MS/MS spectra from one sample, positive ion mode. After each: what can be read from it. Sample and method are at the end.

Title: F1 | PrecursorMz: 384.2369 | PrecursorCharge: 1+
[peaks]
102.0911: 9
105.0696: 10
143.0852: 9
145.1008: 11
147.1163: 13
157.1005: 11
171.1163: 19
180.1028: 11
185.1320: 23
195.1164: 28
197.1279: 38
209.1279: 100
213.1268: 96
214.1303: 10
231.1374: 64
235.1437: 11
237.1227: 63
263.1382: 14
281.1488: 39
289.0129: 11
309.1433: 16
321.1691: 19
Tentative composition C20H34NO6+. Much of the strong signal is not assigned to this ion. tR 3.1 min.

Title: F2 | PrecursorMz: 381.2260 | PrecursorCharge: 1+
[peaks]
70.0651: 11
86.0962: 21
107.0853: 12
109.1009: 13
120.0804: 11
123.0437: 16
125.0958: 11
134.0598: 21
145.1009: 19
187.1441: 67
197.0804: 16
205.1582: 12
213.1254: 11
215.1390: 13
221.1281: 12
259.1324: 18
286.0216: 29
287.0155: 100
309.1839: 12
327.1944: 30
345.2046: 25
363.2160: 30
Losses from the precursor: H2O to 363.2160, 2 H2O to 345.2046, 3 H2O to 327.1944. Low-mass fragments fit 145.1009 C11H13+, 125.0958 C8H13O+, 123.0437 C7H7O2+, 120.0804 C8H10N+, 109.1009 C8H13+, 107.0853 C8H11+, 86.0962 C5H12N+, 70.0651 C4H8N+. Often a marker: 86.0962 (leucine or isoleucine immonium); isomers are possible. tR 3.1 min.

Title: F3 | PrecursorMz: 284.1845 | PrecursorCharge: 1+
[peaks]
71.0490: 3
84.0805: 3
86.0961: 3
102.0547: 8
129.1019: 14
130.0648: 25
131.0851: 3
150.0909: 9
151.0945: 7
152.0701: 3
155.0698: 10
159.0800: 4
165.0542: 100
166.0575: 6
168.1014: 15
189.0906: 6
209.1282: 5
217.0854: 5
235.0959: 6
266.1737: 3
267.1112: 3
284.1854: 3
Composition C15H26NO4+; not identified further. A better scan would help confirm this. Much of the strong signal is not assigned to this ion. tR 3.3 min.

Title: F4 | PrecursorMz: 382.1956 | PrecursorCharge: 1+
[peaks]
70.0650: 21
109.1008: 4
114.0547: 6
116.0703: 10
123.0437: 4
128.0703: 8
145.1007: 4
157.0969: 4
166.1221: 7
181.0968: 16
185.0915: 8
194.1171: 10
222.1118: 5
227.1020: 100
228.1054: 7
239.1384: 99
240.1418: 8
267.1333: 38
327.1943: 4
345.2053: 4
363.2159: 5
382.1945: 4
Low-mass fragments fit 166.1221 C10H16NO+, 128.0703 C6H10NO2+, 116.0703 C5H10NO2+, 114.0547 C5H8NO2+, 70.0650 C4H8N+. Often a marker: 70.0650 (proline immonium); isomers are possible. Formula candidates: C18H28N3O6+ (score 0.12, explains 84%). tR 3.3 min.

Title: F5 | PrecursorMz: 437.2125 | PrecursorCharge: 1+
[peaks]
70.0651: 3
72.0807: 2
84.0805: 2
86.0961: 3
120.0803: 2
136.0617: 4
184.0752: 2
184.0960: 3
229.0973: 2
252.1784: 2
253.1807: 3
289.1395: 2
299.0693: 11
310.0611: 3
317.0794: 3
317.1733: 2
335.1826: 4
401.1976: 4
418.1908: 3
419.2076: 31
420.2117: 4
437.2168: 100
Low-mass fragments fit 136.0617 C5H6N5+, 120.0803 C8H10N+, 86.0961 C5H12N+, 84.0805 C5H10N+, 72.0807 C4H10N+, 70.0651 C4H8N+. tR 3.3 min.

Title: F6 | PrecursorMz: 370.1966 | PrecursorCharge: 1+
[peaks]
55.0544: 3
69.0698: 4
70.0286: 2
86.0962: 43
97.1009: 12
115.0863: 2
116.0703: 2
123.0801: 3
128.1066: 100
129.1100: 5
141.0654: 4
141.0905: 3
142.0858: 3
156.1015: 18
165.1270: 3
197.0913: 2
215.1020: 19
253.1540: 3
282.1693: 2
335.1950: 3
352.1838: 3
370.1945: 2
Ion C17H28N3O6+, likely [M+H]+ of C17H27N3O6; structure open. Likely class: Carboxylic acids and derivatives. tR 3.2 min.
Peak assignments: 370.1945: precursor | 215.1020: C9H15N2O4+ | 156.1015: C8H14NO2+ | 128.1066: C7H14NO+ | 97.1009: C7H13+ | 86.0962: C5H12N+ | 69.0698: C5H9+

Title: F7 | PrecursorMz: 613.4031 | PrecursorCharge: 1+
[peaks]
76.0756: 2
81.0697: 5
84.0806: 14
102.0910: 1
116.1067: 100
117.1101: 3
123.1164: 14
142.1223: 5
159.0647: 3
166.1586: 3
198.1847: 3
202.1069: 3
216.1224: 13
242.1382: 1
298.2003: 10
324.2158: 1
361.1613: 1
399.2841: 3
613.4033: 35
Ion C32H57N2O9+, likely [M+H]+ of C32H56N2O9; structure open. tR 3.2 min.
Peak assignments: 613.4033: precursor | 298.2003: C16H28NO4+ | 216.1224: C10H18NO4+ | 142.1223: C8H16NO+ | 123.1164: C9H15+ | 116.1067: C6H14NO+ | 84.0806: C5H10N+ | 81.0697: C6H9+

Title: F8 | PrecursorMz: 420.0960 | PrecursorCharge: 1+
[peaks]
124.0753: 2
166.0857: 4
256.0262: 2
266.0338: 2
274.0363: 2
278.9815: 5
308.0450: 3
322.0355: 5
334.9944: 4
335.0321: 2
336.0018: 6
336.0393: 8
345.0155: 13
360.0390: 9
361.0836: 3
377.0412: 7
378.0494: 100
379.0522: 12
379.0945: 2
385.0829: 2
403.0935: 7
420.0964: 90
Likely iron adduct ion: FeC18H24N2O6+. tR 3.3 min.

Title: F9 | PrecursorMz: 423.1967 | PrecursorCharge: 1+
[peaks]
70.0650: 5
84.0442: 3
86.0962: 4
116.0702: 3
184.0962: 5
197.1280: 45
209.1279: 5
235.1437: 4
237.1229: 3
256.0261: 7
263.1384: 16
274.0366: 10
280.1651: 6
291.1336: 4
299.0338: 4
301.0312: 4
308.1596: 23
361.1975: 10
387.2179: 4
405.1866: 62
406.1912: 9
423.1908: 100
Losses from the precursor: H2O to 405.1866. Low-mass fragments fit 86.0962 C5H12N+, 70.0650 C4H8N+. tR 3.3 min.

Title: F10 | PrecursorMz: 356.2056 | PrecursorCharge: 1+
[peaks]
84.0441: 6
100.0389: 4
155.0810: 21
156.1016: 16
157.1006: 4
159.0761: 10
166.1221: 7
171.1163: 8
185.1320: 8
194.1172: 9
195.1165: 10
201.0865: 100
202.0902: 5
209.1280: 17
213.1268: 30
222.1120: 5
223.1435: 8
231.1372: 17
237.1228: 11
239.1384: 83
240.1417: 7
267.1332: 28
Composition C18H30NO6+; not identified further. A better scan would help confirm this. Much of the strong signal is not assigned to this ion. tR 3.1 min.

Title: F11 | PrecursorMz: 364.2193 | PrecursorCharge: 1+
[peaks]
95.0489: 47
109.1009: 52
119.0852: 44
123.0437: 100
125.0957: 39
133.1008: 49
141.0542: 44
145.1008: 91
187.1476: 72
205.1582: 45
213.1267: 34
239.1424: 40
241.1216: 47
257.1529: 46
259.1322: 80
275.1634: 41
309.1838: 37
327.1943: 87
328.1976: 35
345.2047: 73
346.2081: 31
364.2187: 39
Low-mass fragments fit 145.1008 C11H13+, 141.0542 C7H9O3+, 133.1008 C10H13+, 125.0957 C8H13O+, 123.0437 C7H7O2+, 119.0852 C9H11+, 109.1009 C8H13+, 95.0489 C6H7O+. tR 3.2 min.

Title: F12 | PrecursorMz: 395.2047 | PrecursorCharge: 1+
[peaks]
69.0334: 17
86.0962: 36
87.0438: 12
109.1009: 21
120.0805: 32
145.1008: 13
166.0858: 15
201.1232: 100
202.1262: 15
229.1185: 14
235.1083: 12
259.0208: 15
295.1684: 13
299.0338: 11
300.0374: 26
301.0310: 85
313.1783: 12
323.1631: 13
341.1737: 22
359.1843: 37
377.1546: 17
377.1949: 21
Losses from the precursor: H2O to 377.1949, 2 H2O to 359.1843, 3 H2O to 341.1737. Low-mass fragments fit 145.1008 C11H13+, 120.0805 C8H10N+, 109.1009 C8H13+, 87.0438 C4H7O2+, 86.0962 C5H12N+, 69.0334 C4H5O+. Often a marker: 120.0805 (phenylalanine immonium), 86.0962 (leucine or isoleucine immonium); isomers are possible. tR 3.3 min.

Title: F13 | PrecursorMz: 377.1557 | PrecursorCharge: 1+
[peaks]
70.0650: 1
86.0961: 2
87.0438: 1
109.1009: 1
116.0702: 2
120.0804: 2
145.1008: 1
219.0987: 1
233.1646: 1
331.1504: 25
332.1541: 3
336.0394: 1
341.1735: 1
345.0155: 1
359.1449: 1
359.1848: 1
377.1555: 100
Ion C18H26NaO7+, likely [M+Na]+ of C18H26O7; structure open. tR 3.2 min.
Peak assignments: 377.1555: precursor | 359.1449: C18H24NaO6+ (loss of H2O) | 331.1504: C17H24NaO5+ (loss of CH2O2)

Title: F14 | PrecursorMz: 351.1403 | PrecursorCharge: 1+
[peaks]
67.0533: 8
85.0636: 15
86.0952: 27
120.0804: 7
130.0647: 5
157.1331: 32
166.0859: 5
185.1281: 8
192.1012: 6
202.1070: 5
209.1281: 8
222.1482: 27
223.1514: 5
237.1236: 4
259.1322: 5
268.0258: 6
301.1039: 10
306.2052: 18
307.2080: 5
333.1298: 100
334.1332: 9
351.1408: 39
Tentative composition C14H27N2O4S2+. This spectrum alone may not be enough to confirm it. tR 3.2 min.
Peak assignments: 351.1408: precursor | 333.1298: C14H25N2O3S2+ (loss of H2O) | 301.1039: C13H21N2O2S2+ (loss of CH6O2) | 222.1482: C13H20NO2+ | 209.1281: C11H17N2O2+ | 202.1070: C9H16NO4+ | 192.1012: C11H14NO2+ | 185.1281: C9H17N2O2+ | 166.0859: C9H12NO2+ | 157.1331: C8H17N2O+ | 130.0647: C9H8N+ | 120.0804: C8H10N+ | 67.0533: C5H7+

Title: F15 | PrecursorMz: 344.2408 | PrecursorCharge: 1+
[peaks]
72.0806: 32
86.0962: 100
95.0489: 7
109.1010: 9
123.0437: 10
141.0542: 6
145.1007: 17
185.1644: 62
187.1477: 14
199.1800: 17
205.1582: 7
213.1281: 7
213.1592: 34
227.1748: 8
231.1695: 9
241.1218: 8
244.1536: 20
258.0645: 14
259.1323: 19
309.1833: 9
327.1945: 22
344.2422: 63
Low-mass fragments fit 145.1007 C11H13+, 141.0542 C7H9O3+, 123.0437 C7H7O2+, 109.1010 C8H13+, 95.0489 C6H7O+, 86.0962 C5H12N+, 72.0806 C4H10N+. Often a marker: 86.0962 (leucine or isoleucine immonium); isomers are possible. tR 3.2 min.

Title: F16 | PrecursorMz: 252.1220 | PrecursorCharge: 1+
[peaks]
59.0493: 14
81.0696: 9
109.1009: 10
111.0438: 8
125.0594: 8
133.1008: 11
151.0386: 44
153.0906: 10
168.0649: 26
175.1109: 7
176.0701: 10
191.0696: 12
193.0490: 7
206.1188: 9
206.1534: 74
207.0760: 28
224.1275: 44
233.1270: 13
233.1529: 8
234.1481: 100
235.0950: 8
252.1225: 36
Composition C13H18NO4+; not identified further. A better scan would help confirm this. tR 3.3 min.

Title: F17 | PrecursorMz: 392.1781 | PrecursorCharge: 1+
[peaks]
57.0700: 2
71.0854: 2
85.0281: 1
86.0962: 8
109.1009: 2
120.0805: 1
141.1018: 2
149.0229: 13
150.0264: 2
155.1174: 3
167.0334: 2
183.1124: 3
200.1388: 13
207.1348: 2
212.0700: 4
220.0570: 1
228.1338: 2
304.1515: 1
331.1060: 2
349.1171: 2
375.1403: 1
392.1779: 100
Ion C17H27N3NaO6+, likely [M+Na]+ of C17H27N3O6; structure open. Likely class: Carboxylic acids and derivatives. Another ion of the same compound would help confirm this. tR 3.2 min.
Peak assignments: 392.1779: precursor | 304.1515: C15H23NNaO4+ (loss of C2H4N2O2) | 228.1338: C10H18N3O3+ | 220.0570: C9H11NNaO4+ | 212.0700: C13H10NO2+ | 207.1348: C11H20NaO2+ | 200.1388: C9H18N3O2+ | 183.1124: C9H15N2O2+ | 167.0334: C8H7O4+ | 155.1174: C8H15N2O+ | 149.0229: C8H5O3+ | 141.1018: C7H13N2O+ | 120.0805: C8H10N+ | 109.1009: C8H13+ | 86.0962: C5H12N+ | 85.0281: C4H5O2+ | 71.0854: C5H11+ | 57.0700: C4H9+

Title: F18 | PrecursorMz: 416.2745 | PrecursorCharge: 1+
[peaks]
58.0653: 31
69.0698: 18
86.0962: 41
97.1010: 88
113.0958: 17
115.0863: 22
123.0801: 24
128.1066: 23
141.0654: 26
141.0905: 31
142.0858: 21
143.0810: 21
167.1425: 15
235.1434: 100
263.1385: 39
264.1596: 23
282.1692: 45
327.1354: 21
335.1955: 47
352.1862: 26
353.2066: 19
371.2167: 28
Losses from the precursor: C2H7N to 371.2167. Low-mass fragments fit 167.1425 C11H19O+, 143.0810 C6H11N2O2+, 142.0858 C7H12NO2+, 141.0905 C8H13O2+, 141.0654 C6H9N2O2+, 128.1066 C7H14NO+, 123.0801 C8H11O+, 115.0863 C5H11N2O+, 113.0958 C7H13O+, 97.1010 C7H13+, 86.0962 C5H12N+, 69.0698 C5H9+, 58.0653 C3H8N+. Often a marker: 86.0962 (leucine or isoleucine immonium); isomers are possible. Formula candidates: C20H38N3O6+ (score 0.09, explains 73%). tR 3.2 min.

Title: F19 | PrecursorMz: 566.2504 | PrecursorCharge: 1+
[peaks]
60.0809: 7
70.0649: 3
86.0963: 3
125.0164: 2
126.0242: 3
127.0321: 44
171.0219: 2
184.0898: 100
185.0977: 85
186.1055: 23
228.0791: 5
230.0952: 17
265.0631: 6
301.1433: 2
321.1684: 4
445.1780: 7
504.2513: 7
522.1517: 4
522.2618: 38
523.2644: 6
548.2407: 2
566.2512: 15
Losses from the precursor: CO2 to 522.2618. Low-mass fragments fit 60.0809 C3H10N+. tR 3.3 min.

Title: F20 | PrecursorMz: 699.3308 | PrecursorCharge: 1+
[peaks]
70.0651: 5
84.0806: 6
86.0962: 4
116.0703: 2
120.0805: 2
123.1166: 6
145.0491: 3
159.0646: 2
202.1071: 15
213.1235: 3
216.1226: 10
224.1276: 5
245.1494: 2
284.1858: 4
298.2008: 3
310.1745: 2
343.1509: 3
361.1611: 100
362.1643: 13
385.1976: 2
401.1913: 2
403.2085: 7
Low-mass fragments fit 123.1166 C9H15+, 84.0806 C5H10N+, 70.0651 C4H8N+. tR 3.2 min.

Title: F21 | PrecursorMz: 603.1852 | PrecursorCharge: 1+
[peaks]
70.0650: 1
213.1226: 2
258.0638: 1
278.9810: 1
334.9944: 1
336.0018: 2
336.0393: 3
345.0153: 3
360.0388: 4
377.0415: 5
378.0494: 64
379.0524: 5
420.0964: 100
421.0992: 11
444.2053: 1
Formula candidates: C31H33ClN2NaO7+ (score 0.13, explains 100%). tR 3.3 min.

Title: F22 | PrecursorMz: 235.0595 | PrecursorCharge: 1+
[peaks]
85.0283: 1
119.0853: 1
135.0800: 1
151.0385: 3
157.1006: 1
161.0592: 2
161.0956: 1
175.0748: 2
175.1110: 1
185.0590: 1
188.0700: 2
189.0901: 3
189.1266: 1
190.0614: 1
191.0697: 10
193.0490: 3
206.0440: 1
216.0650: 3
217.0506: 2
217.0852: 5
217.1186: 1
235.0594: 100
Ion C12H11O5+, likely [M+H]+ of C12H10O5; structure open. A better scan would help confirm this. tR 3.2 min.
Peak assignments: 235.0594: precursor | 193.0490: C10H9O4+ (loss of C2H2O) | 191.0697: C11H11O3+ (loss of CO2) | 190.0614: C11H10O3+• | 161.0592: C10H9O2+ (loss of C2H2O3) | 151.0385: C8H7O3+ (loss of C4H4O2) | 135.0800: C9H11O+ (loss of C3O4) | 119.0853: C9H11+ | 85.0283: C4H5O2+

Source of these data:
Organism: Alternaria
Instrument: Q Exactive
Sample: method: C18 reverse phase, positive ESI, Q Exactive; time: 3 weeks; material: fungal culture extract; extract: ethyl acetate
Title: Chemical and Genetic Fungal Diversity
